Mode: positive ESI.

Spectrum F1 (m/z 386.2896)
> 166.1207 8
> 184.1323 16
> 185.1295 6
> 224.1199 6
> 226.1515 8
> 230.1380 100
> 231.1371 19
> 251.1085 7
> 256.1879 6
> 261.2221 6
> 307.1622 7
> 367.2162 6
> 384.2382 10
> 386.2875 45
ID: Ion formula probably C21H40NO5+. Confidence 0.69. RT = 268 s.
Assigned peaks: 386.2875 = precursor; 261.2221 = C18H29O+ loss of C3H11NO4; 230.1380 = C11H20NO4+ loss of C10H20O; 184.1323 = C10H18NO2+
Ranked candidates: Carboprost, CCCCCC(C)(O)C=CC1C(O)CC(O)C1CC=CCCCC(=O)O as [M+NH4]+ 0.07; CCCCCCCOC1C(C(O)CN2CCCCC2)OC2OC(C)(C)OC21 as [M+H]+ 0.03; something else 0.90

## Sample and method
Species: Homo sapiens
Instrument: maXis
Study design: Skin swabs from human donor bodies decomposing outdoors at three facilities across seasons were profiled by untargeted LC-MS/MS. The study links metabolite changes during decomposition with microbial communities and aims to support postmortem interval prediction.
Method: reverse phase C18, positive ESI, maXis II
Material: skin swab
Extract: 80% methanol
Treatment: decomposition of donor body outdoors
Clinical group: deceased
Study: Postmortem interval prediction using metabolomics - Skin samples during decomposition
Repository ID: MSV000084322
